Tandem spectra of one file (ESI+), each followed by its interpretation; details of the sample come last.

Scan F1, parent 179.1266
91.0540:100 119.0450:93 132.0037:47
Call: Tentative composition C11H16NO+. What was isolated is the M+1 isotope of that ion. RT = 1.8 min

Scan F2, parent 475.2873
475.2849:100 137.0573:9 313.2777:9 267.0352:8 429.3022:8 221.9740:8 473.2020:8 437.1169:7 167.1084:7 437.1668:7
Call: Tentative composition C28H43O4S+. This scan alone may not settle the call. RT = 4.6 min

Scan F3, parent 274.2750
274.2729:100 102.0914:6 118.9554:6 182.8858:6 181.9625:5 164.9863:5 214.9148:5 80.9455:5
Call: Tentative composition C16H36NO2+. RT = 4.9 min

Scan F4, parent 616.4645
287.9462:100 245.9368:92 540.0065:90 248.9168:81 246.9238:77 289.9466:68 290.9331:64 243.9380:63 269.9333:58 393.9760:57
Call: Tentative composition C30H66NO11+. This scan alone may not settle the call. Some main peaks are unassigned, so the spectrum may be mixed. RT = 5.0 min

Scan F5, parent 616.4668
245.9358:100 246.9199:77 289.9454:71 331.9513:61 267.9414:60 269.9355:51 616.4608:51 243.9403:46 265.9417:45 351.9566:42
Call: Tentative composition C30H66NO11+. This scan alone may not settle the call. Some main peaks are unassigned, so the spectrum may be mixed. RT = 5.0 min

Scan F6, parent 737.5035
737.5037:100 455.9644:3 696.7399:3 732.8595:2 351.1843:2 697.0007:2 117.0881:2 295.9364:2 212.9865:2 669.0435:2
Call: Ion formula C36H74NaO13+; adduct and structure open. Another ion of the same compound would help confirm this. RT = 5.5 min

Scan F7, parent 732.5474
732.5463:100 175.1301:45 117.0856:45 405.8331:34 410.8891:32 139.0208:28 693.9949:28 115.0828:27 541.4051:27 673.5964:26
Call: Tentative composition C36H78NO13+. This scan alone may not settle the call. Some main peaks are unassigned, so the spectrum may be mixed. RT = 5.5 min

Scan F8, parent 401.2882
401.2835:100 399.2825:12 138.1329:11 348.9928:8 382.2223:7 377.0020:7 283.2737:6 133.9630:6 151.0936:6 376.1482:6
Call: Ion formula C20H42NaO6+; adduct and structure open. Another ion of the same compound would help confirm this. RT = 5.7 min

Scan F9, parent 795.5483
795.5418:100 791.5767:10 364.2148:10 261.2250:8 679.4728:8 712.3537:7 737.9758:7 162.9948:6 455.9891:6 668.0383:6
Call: Tentative composition C39H80NaO14+. Another ion of the same compound would help confirm this. RT = 5.8 min

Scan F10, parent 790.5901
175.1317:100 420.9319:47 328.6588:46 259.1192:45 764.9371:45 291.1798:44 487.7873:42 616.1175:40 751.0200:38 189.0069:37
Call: Tentative composition C39H84NO14+. This scan alone may not settle the call. Some main peaks are unassigned, so the spectrum may be mixed. RT = 5.8 min

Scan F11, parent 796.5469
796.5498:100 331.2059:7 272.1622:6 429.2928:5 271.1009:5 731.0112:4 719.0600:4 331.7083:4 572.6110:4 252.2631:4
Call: Tentative composition C42H80NNaO9P+. Another ion of the same compound would help confirm this. RT = 5.8 min

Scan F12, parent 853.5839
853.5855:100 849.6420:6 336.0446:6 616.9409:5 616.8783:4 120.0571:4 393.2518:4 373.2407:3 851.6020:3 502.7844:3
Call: Tentative composition C42H86NaO15+. Another ion of the same compound would help confirm this. RT = 6.0 min

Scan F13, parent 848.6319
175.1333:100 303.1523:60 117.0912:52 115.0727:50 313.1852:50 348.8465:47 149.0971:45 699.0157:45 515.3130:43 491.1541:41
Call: Tentative composition C42H90NO15+. This scan alone may not settle the call. RT = 6.0 min

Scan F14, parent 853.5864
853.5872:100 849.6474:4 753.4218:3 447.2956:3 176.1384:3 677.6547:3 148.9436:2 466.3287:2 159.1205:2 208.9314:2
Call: Tentative composition C42H86NaO15+. Another ion of the same compound would help confirm this. RT = 6.0 min

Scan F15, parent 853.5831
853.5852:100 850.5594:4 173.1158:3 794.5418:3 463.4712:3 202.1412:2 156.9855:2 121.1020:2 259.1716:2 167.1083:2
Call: Tentative composition C42H86NaO15+. Another ion of the same compound would help confirm this. RT = 6.1 min

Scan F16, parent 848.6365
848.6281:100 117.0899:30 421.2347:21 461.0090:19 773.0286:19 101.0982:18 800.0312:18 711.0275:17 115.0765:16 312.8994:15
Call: Tentative composition C42H90NO15+. This scan alone may not settle the call. RT = 6.1 min

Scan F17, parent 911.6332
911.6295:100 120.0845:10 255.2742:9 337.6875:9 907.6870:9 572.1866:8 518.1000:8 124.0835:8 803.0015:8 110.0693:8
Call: Tentative composition C45H92NaO16+. Another ion of the same compound would help confirm this. RT = 6.3 min

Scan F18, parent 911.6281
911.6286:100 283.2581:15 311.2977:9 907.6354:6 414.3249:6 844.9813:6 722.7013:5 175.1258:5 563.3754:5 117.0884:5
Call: Ion formula C45H92NaO16+; adduct and structure open. Another ion of the same compound would help confirm this. RT = 6.3 min

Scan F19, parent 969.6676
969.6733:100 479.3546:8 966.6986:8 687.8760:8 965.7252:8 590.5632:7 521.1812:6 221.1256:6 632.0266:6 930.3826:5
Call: Ion formula C48H98NaO17+; adduct and structure open. Another ion of the same compound would help confirm this. RT = 6.6 min

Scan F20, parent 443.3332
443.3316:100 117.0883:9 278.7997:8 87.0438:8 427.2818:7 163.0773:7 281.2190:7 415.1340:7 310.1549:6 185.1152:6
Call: Tentative composition C23H48NaO6+. Another ion of the same compound would help confirm this. RT = 6.6 min

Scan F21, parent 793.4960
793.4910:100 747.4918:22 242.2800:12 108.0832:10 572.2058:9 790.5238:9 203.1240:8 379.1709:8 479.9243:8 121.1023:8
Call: Tentative composition C38H74NaO15+. Another ion of the same compound would help confirm this. RT = 6.7 min

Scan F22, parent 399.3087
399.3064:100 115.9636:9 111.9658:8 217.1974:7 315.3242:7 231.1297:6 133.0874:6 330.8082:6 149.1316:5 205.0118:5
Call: Tentative composition C21H44NaO5+. Another ion of the same compound would help confirm this. RT = 6.7 min

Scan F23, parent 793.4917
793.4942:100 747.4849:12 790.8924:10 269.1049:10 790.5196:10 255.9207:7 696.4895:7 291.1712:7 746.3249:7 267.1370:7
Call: Ion formula C38H74NaO15+; adduct and structure open. Another ion of the same compound would help confirm this. RT = 6.7 min

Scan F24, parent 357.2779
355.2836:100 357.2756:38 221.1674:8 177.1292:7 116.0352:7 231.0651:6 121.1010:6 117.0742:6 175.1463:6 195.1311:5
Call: Ion formula C24H37O2+; adduct and structure open. This scan alone may not settle the call. Some main peaks are unassigned, so the spectrum may be mixed. RT = 6.8 min

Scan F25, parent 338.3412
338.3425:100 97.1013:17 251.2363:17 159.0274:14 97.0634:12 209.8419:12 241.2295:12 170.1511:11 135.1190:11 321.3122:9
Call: Ion formula C22H44NO+; adduct and structure open. RT = 7.1 min

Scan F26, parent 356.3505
338.3424:100[C22H44NO+] 339.3449:15 205.1911:10 247.1584:9 321.3162:9[C22H41O+] 275.1912:7 331.3034:6 322.3140:6 131.0862:6 354.3208:6
Call: C22H46NO2+; most likely C22H45NO2 as [M+H]+. No structure assigned. Confidence 0.72. RT = 7.1 min

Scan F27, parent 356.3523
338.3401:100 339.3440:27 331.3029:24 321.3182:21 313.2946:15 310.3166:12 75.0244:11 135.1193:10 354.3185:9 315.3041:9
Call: Ion formula C22H46NO2+; adduct and structure open. RT = 7.1 min

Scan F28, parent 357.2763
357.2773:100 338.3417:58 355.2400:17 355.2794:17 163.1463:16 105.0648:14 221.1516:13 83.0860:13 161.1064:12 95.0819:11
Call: Low-mass fragments fit 105.0648 C3H9N2O2+, 83.0860 C6H11+. No confident formula. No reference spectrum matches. RT = 7.1 min

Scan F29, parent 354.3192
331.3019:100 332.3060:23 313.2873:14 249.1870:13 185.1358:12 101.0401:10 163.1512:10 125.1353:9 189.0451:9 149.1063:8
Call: Low-mass fragments fit 149.1063 C9H13N2+. No confident formula. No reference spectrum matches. RT = 7.3 min

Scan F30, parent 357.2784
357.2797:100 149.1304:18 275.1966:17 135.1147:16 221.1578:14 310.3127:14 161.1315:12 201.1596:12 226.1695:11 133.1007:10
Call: Tentative composition C24H37O2+. RT = 7.3 min

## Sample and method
Mass spectrometer: maXis
Study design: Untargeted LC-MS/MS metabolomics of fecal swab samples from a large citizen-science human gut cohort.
Run type: blank
Study: AmericanGut3K dataset
Keywords: Fecal
